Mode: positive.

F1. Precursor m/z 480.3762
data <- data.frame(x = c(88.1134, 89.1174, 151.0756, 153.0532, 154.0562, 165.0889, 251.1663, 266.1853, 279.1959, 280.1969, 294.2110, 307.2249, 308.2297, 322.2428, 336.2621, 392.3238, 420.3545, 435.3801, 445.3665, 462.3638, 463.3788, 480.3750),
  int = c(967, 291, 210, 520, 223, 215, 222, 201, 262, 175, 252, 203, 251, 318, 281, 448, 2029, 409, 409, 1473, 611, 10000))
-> Neutral losses: C2H4O2 to 420.3545. Retention 4.1 min.

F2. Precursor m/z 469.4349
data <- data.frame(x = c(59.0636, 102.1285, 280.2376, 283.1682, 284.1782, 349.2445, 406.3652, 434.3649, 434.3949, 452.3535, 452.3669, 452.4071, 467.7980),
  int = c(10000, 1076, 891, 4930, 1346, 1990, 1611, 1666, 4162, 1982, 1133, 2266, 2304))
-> Neutral losses: NH3 to 452.4071. Small ions: 102.1285 C6H16N+. Retention 3.6 min.

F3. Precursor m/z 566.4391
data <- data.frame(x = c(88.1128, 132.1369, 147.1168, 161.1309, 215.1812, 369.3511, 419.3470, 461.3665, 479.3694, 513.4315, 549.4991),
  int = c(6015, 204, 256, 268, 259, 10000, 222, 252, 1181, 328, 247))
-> Tentative composition C33H60NO6+. Class: Steroids and steroid derivatives. Retention 4.1 min.
Peak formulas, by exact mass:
369.3511: C27H45+

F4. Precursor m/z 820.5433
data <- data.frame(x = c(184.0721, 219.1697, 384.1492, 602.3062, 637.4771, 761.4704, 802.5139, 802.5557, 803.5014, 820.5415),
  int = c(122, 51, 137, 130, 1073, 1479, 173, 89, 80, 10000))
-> Ion C44H80NNaO9P+, likely [M+Na]+ of C44H80NO9P; structure open. Retention 4.5 min.
Peak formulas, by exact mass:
820.5415: C44H80NNaO9P+ (precursor)
761.4704: C41H71NaO9P+

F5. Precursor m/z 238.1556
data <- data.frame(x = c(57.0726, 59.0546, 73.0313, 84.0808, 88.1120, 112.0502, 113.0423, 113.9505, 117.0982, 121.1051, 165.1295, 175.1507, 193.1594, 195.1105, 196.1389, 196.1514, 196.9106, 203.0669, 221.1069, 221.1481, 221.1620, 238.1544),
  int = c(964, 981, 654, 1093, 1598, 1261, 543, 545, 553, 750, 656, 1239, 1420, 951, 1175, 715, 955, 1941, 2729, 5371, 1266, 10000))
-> Small ions: 112.0502 C4H6N3O+, 88.1120 C5H14N+, 84.0808 C5H10N+. Retention 3.6 min.

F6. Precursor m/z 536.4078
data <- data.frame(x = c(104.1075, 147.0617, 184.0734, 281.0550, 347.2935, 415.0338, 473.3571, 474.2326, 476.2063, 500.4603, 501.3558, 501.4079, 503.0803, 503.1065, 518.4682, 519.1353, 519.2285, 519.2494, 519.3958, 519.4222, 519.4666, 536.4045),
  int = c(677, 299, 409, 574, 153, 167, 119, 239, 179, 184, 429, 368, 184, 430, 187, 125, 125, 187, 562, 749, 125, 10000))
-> Tentative composition C28H59NO6P+. Retention 3.1 min.

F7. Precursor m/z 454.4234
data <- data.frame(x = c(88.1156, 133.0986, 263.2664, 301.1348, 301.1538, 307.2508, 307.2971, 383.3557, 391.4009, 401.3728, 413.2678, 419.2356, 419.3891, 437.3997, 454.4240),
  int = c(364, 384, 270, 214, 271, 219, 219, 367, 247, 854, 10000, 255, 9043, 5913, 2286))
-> Ion C28H56NO3+, likely [M+NH4]+ of C28H52O3; structure open. Retention 4.5 min.
Peak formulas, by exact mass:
454.4240: C28H56NO3+ (precursor)
437.3997: C28H53O3+
419.3891: C28H51O2+

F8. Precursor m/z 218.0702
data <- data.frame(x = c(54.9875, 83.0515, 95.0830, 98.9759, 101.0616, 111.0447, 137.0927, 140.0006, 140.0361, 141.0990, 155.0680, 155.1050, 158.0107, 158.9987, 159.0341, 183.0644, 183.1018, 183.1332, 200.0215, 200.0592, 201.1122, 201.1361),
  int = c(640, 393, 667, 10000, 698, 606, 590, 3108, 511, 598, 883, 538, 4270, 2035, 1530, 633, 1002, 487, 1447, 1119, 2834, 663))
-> Likely calcium adduct ion: CaC7H16NO4+. Retention 3.7 min.

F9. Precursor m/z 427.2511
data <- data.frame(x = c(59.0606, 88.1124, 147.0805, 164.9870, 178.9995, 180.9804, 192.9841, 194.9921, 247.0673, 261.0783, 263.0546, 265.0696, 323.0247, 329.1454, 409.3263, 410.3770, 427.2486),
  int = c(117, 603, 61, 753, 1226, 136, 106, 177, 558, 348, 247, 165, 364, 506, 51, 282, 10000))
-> Small ions: 88.1124 C5H14N+, 59.0606 C2H7N2+. Retention 4.5 min.

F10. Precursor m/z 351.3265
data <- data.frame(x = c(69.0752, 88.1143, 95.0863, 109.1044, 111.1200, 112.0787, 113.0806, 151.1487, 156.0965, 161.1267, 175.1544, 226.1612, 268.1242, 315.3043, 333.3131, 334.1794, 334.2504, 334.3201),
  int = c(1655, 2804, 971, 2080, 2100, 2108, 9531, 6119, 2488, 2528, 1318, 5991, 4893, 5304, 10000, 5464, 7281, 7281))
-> Neutral losses: 2 H2O to 315.3043. Small ions: 151.1487 C11H19+, 95.0863 C7H11+. Retention 3.9 min.

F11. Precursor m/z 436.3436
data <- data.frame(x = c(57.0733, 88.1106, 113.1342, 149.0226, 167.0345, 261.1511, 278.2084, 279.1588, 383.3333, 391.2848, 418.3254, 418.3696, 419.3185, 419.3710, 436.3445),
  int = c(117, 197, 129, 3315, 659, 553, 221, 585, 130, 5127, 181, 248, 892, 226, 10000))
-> Neutral losses: NH3 to 419.3185, C2H7N to 391.2848. Retention 3.7 min.

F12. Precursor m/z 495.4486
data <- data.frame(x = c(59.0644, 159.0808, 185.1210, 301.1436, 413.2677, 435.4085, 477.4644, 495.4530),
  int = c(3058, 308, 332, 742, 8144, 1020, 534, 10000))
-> Tentative composition C30H59N2O3+. This ion alone may not settle the call. Retention 4.5 min.

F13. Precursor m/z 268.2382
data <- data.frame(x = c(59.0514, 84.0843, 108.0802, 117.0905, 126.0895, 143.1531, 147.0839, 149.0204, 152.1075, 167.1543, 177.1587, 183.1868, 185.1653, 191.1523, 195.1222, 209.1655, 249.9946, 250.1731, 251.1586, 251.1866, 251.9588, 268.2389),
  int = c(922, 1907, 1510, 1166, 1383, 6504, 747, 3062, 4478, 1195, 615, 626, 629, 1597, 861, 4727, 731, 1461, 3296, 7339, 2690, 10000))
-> Neutral losses: C3H9N to 209.1655. Small ions: 167.1543 C10H19N2+, 152.1075 C9H14NO+, 108.0802 C7H10N+. Retention 3.9 min.

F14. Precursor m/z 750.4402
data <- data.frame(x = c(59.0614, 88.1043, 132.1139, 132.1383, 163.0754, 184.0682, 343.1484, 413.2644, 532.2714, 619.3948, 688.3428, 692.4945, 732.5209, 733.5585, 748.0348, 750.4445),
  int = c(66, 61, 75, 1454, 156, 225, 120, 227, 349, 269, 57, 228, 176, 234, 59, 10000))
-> Small ions: 132.1383 C7H18NO+, 132.1139 C5H14N3O+. Retention 4.2 min.

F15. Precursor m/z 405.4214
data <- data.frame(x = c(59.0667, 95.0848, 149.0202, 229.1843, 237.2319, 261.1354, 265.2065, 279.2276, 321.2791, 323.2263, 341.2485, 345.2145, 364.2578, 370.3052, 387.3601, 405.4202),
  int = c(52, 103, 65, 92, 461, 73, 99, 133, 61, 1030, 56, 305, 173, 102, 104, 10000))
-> Tentative composition C27H53N2+. Retention 3.2 min.

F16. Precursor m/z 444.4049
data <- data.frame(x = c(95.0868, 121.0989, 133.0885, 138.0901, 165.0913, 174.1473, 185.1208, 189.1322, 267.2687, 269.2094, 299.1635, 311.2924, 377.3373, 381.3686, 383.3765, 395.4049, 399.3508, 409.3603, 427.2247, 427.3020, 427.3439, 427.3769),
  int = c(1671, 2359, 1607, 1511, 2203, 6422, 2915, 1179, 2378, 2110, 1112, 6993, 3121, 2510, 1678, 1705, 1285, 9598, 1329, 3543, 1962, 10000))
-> Unknown. Retention 4.6 min.

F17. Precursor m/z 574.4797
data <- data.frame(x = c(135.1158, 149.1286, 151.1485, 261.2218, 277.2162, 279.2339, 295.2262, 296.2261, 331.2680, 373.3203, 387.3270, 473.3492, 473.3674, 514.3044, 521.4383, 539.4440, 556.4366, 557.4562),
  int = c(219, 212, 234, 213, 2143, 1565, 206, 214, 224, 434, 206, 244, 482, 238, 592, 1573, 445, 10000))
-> Neutral losses: H2O + NH3 to 539.4440. Candidate ion formulas, none certain: C36H64NO4+ (score 0.47, explains 62%). Retention 3.5 min.

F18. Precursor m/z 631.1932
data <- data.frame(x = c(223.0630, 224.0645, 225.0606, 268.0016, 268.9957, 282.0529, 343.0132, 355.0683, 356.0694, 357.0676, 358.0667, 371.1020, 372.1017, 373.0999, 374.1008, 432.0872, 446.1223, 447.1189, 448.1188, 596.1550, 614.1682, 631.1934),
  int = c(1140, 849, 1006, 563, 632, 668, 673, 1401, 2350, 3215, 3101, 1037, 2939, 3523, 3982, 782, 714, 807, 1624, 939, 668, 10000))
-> Neutral losses: NH3 to 614.1682, H2O + NH3 to 596.1550. Retention 3.9 min.

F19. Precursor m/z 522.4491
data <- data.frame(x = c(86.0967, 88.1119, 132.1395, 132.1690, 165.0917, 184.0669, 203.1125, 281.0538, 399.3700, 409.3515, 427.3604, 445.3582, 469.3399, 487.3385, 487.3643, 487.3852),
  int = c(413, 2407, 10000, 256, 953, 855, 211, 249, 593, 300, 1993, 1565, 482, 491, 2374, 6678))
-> Small ions: 165.0917 C10H13O2+, 88.1119 C5H14N+. Retention 4.5 min.

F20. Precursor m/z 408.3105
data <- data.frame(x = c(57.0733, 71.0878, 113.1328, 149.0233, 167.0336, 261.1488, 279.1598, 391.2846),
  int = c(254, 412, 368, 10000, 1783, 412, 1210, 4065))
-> Ion C24H42NO4+, likely [M+NH4]+ of C24H38O4; structure open. Class: Benzene and substituted derivatives. Retention 4.0 min.
Ranked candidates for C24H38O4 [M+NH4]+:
Bis(2-ethylhexyl) terephthalate, CCCCC(CC)COC(=O)c1ccc(C(=O)OCC(CC)CCCC)cc1: 0.30
bis(2-ethylhexyl) benzene-1,3-dicarboxylate, CCCCC(CC)COC(=O)c1cccc(C(=O)OCC(CC)CCCC)c1: 0.09
dioctyl benzene-1,4-dicarboxylate, CCCCCCCCOC(=O)c1ccc(C(=O)OCCCCCCCC)cc1: 0.06
bis(6-methylheptyl) benzene-1,3-dicarboxylate, CC(C)CCCCCOC(=O)c1cccc(C(=O)OCCCCCC(C)C)c1: 0.04
dioctyl benzene-1,3-dicarboxylate, CCCCCCCCOC(=O)c1cccc(C(=O)OCCCCCCCC)c1: 0.04
not listed: 0.47
Peak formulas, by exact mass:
391.2846: C24H39O4+
279.1598: C16H23O4+
167.0336: C8H7O4+
149.0233: C8H5O3+

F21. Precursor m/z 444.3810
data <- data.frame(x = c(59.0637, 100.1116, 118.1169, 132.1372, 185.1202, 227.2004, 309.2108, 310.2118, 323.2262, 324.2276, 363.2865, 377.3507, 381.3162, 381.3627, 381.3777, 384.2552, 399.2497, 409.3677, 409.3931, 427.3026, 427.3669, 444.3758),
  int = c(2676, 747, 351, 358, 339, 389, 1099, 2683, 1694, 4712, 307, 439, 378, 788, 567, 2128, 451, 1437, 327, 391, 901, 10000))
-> Small ions: 100.1116 C6H14N+. Retention 3.1 min.

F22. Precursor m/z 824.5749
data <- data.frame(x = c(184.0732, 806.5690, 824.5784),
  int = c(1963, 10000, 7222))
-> Probably PC 38:5;O, C46H82NO9P, as [M+H]+. This ion alone may not settle the call. Retention 4.5 min.
Peak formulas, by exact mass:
824.5784: C46H83NO9P+ (precursor)
806.5690: C46H81NO8P+
184.0732: C5H15NO4P+

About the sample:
Run type: pooled QC
Study: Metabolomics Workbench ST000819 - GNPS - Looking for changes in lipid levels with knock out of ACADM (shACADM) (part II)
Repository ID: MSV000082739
